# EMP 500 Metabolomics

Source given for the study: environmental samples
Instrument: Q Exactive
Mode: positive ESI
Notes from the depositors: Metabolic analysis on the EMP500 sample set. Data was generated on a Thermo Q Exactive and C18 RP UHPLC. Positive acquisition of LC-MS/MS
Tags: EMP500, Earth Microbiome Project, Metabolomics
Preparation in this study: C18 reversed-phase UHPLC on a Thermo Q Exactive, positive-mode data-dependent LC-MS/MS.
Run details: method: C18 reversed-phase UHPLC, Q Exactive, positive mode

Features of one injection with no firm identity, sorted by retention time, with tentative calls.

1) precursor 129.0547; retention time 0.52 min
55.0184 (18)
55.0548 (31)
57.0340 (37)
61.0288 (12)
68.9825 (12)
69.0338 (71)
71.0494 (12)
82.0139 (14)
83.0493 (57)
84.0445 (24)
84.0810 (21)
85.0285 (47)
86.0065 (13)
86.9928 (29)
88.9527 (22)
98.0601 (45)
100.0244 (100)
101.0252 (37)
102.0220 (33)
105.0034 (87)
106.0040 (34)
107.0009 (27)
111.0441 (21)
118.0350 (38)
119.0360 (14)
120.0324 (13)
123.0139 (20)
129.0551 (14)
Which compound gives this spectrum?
Precursor loses H2O to 111.0441, CH2O2 to 83.0493, C2H4O2 to 69.0338, C2H2O3 to 55.0548. Small ions: 111.0441 C6H7O2+, 85.0285 C4H5O2+, 84.0445 C4H6NO+, 83.0493 C5H7O+, 71.0494 C4H7O+, 69.0338 C4H5O+, 61.0288 C2H5O2+, 57.0340 C3H5O+, 55.0548 C4H7+, 55.0184 C3H3O+. Possible markers: 84.0445 (glutamate or glutamine fragment). No formula scored well. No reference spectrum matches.

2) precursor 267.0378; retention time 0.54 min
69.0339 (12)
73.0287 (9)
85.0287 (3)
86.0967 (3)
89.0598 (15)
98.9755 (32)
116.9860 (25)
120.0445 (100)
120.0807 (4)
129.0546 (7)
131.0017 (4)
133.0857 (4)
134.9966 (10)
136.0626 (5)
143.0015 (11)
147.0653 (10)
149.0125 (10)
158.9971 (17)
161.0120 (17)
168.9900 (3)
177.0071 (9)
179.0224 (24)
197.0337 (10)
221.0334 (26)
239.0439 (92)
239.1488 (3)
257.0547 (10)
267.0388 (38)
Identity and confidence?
Likely metal adduct ion.

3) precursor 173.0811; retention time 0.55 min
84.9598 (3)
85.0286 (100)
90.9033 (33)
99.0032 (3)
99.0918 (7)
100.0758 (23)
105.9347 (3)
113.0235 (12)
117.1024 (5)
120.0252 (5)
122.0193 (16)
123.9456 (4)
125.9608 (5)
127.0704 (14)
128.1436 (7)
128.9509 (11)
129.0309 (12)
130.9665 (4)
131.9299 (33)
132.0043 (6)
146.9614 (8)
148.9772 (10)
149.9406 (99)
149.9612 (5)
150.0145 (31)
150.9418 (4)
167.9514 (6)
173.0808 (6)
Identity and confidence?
Best ion formula, uncertain: C8H13O4+. Possibly formed in the source. Some main peaks are unassigned, so the spectrum may be mixed.

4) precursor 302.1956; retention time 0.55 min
53.8940 (2)
57.0703 (3) C4H9+
58.0660 (2)
62.0606 (3)
66.9990 (2)
70.0655 (4) C4H8N+
72.0811 (5) C4H10N+
81.0701 (5) C6H9+
84.0446 (2)
84.0806 (3) C5H10N+
84.9599 (3)
86.0967 (15) C5H12N+
102.0915 (42) C5H12NO+
104.0703 (2)
116.0706 (5) C5H10NO2+ (C10H18O3 lost)
123.1170 (12) C9H15+ (C6H13NO5 lost)
129.1024 (4)
136.0613 (3)
145.0495 (16) C6H9O4+ (C9H19NO lost)
151.0190 (3)
159.1128 (5)
162.0768 (22) C6H12NO4+ (C9H16O lost)
171.0292 (4)
191.0337 (3)
202.1075 (66) C9H16NO4+ (C6H12O lost)
223.0665 (13)
239.0195 (5)
302.1952 (100) C15H28NO5+ precursor
Best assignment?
[M+H]+ of C15H27NO5; best candidate, uncertain: CC1(C)CC(O)CC(C)(C)N1CCOC(=O)CCC(=O)O.
Chance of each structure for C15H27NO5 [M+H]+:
- 0.56 CC1(C)CC(O)CC(C)(C)N1CCOC(=O)CCC(=O)O
- 0.05 CC1(C)CC(OC(=O)CCC(=O)O)CC(C)(C)N1CCO
- 0.39 not listed

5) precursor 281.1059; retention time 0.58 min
53.9853 (1)
70.0656 (2)
72.0811 (16) C4H10N+
73.0290 (1)
81.0448 (2)
84.9598 (2)
85.0288 (2)
87.0444 (5) C4H7O2+ (C8H10N4S lost)
113.0345 (1)
116.0705 (3) C5H10NO2+ (C7H7N3S lost)
117.0740 (2)
120.0808 (8) C8H10N+ (C4H7N3O2S lost)
122.0712 (23) C6H8N3+ (C6H9NO2S lost)
123.0792 (67) C6H9N3+•
129.1020 (1)
136.0624 (2)
136.0759 (14) C8H10NO+ (C4H7N3OS lost)
137.0790 (3)
165.0770 (10) C7H9N4O+ (C5H8OS lost)
169.9664 (2)
173.9613 (3)
174.9683 (2)
182.0815 (2)
185.7768 (1)
216.9499 (2)
222.0522 (1)
234.9620 (2)
281.1064 (100) C12H17N4O2S+ precursor
Best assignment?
[M+H]+ of C12H16N4O2S; best candidate, uncertain: Cc1ncc(Cn2c(C)c(CCO)sc2=O)c(N)n1.
Chance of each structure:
- 0.51 Cc1ncc(Cn2c(C)c(CCO)sc2=O)c(N)n1 as [M+H]+
- 0.06 Cc1ncc(C[n+]2csc(CCOO)c2C)c(N)n1 as [M]+
- 0.04 CC1=C(CCO)S(=O)C=[N+]1Cc1cnc(C)nc1N as [M]+
- 0.03 Cc1ncc(C[n+]2csc(C(O)CO)c2C)c(N)n1 as [M]+
- 0.36 not listed

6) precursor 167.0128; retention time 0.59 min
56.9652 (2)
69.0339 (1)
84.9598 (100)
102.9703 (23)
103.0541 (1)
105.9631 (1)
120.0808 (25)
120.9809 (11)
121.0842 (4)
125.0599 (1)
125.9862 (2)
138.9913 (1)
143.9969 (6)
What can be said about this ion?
Likely calcium adduct ion: CaC5H7N2O2+.

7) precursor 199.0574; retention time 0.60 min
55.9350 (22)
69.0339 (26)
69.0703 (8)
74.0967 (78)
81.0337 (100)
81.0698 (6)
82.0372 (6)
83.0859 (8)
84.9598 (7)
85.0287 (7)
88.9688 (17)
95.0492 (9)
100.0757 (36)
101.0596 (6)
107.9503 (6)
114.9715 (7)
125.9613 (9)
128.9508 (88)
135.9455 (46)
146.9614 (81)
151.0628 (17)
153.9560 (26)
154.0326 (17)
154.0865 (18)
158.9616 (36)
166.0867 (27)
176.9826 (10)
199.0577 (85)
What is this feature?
Small ions: 101.0596 C5H9O2+, 85.0287 C4H5O2+, 69.0703 C5H9+, 69.0339 C4H5O+. No formula scored well. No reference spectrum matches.

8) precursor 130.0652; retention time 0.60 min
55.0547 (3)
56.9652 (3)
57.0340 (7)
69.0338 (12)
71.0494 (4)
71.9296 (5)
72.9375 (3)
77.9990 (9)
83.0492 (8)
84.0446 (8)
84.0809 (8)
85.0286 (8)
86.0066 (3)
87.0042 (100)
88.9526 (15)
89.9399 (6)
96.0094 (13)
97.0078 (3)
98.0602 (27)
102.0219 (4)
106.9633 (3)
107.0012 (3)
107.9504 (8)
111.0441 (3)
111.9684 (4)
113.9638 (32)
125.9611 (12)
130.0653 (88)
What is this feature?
Best ion formula, uncertain: C9H8N+. Possibly formed in the source. Some main peaks are unassigned, so the spectrum may be mixed.

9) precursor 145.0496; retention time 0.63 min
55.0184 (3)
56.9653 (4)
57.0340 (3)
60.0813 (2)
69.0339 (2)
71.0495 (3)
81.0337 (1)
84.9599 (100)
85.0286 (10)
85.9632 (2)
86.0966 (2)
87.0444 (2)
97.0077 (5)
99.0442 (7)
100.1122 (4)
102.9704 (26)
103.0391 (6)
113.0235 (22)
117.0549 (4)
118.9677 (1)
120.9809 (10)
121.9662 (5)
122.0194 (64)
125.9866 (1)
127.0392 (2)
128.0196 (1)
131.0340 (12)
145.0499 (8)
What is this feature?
Best ion formula, uncertain: C6H9O4+. Some main peaks are unassigned, so the spectrum may be mixed.

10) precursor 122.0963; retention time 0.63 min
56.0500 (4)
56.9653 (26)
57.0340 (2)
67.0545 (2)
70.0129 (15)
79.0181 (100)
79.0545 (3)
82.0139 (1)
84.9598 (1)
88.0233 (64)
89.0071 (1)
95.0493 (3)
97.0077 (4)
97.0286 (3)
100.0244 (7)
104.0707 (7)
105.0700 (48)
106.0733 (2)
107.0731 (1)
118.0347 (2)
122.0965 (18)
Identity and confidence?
Ion formula C8H12N+; adduct and structure open. A better scan would help confirm this. Some main peaks are unassigned, so the spectrum may be mixed.

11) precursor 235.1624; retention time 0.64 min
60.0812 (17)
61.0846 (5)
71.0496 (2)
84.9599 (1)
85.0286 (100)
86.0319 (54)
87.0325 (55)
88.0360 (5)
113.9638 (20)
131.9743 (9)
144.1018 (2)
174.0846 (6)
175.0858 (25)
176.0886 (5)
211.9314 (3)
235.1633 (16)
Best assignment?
No formula scored well. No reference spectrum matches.

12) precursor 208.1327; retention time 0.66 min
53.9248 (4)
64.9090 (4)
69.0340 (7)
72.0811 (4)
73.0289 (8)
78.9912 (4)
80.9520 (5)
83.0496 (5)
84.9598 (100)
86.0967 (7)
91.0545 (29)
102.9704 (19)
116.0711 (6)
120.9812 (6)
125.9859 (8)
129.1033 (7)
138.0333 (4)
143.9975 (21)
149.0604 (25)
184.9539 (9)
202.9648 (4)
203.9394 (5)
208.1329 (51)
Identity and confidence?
Ion formula C12H18NO2+; adduct and structure open. A better scan would help confirm this.

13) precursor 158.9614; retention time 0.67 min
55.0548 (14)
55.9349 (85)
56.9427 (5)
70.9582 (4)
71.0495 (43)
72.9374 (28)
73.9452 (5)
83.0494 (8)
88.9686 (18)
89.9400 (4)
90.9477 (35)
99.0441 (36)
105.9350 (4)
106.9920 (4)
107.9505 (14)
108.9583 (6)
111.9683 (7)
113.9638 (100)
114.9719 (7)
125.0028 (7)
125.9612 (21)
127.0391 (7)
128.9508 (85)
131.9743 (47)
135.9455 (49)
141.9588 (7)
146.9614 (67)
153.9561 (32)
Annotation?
Likely inorganic or metal-containing ion.

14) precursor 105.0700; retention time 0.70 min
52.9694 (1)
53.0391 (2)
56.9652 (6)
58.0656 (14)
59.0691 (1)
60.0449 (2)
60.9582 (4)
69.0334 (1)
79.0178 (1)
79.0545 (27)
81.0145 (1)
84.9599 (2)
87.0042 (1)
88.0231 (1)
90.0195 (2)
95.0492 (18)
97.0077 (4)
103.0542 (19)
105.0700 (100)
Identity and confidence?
Ion formula C8H9+; adduct and structure open.

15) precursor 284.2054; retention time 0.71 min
67.9215 (3)
69.8986 (4)
73.0287 (21) C3H5O2+
78.0835 (4)
89.0598 (100) C4H9O2+ (C8H21NO4 lost)
100.9354 (4)
133.0860 (60) C6H13O3+ (C6H17NO3 lost)
151.0969 (4)
177.1129 (8)
183.1538 (4)
221.9591 (4)
239.1489 (53) C10H23O6+ (C2H7N lost)
What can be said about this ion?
[M+NH4]+ of C12H26O6; best candidate, uncertain: 3,6,9,12,15-Pentaoxaheptadecan-1-ol, CCOCCOCCOCCOCCOCCO. Class: Organooxygen compounds.
Chance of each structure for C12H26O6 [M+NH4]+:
- 0.54 3,6,9,12,15-Pentaoxaheptadecan-1-ol, CCOCCOCCOCCOCCOCCO
- 0.46 not listed

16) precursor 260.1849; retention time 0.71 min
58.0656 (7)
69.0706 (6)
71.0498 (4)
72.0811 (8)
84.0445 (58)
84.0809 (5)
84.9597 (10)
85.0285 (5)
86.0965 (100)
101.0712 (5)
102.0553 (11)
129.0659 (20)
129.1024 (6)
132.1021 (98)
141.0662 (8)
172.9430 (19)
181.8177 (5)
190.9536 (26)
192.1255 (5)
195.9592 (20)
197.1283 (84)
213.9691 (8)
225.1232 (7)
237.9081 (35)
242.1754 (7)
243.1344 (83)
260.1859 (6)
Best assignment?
Best ion formula, uncertain: C13H26NO4+. Some main peaks are unassigned, so the spectrum may be mixed.

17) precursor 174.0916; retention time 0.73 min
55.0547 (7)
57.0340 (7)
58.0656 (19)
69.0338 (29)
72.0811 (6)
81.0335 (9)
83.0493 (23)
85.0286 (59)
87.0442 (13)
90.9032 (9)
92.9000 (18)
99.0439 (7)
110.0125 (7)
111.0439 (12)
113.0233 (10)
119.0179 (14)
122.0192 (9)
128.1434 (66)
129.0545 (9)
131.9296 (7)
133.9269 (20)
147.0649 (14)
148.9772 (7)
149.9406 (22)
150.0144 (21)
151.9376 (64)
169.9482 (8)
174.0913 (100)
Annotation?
Best ion formula, uncertain: C11H12NO+. Some main peaks are unassigned, so the spectrum may be mixed.

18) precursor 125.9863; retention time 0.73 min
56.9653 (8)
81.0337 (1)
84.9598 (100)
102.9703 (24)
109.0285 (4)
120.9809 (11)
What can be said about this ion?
Likely calcium adduct ion: CaC3H4NO2+.

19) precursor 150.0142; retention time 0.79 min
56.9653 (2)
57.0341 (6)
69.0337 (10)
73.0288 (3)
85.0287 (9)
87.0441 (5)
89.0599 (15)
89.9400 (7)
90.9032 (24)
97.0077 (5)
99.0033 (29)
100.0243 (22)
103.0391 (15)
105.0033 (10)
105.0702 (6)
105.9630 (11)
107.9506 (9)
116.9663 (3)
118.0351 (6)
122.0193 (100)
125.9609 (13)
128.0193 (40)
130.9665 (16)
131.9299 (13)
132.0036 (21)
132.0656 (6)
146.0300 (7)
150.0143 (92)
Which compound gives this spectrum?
Precursor loses H2O to 132.0036, CO to 122.0193. No formula scored well. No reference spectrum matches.
